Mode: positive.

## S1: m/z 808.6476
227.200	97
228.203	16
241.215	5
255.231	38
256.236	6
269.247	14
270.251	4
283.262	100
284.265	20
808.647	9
C44H90NO11+; most likely C44H86O11 as [M+NH4]+. No structure assigned. This scan alone may not settle the call. (p = 0.82). RT = 578 s.
Assigned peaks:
  227.200 = C14H27O2+
  241.215 = C15H29O2+
  255.231 = C16H31O2+
  269.247 = C17H33O2+
  283.262 = C18H35O2+
  808.647 = precursor
Candidates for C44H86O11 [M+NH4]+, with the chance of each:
  CCCCCCCCCCCCCCCC(=O)OCCOCCOCCOCCOCCOCCOCCOCCOC(=O)CCCCCCCCCCC, p=45%
  CCCCCCCCCCCCCCCCCC(=O)OCCOCCOCCOCCOCCOCCOCCOCCOC(=O)CCCCCCCCC, p=3%
  something else, p=52%

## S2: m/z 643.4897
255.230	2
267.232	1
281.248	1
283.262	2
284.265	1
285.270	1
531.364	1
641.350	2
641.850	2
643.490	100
Ion formula probably C38H68NaO6+. Another ion of the same compound would help confirm this. RT = 580 s

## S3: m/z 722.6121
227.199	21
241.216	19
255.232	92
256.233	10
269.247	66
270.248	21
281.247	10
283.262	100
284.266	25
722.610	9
Candidate ion formulas, none certain: C40H84NO9+, score 0.22. RT = 581 s

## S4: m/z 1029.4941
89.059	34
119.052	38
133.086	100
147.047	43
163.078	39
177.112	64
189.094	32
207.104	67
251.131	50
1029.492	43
By mass alone: 89.059 C4H9O2+. RT = 587 s

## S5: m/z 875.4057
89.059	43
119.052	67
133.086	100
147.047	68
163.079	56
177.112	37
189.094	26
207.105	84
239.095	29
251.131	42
By mass alone: 89.059 C4H9O2+. RT = 595 s

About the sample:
Species: Homo sapiens
Mass spectrometer: maXis
Study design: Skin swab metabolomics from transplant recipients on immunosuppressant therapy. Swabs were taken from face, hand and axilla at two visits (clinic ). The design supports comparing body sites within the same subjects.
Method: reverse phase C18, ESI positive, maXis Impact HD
Clinical group: transplant recipients, chronic illness
Treatment: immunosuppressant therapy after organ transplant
Side: Right
Time: clinic visit
Extract: methanol 100%
Material: hand skin swab
Dataset: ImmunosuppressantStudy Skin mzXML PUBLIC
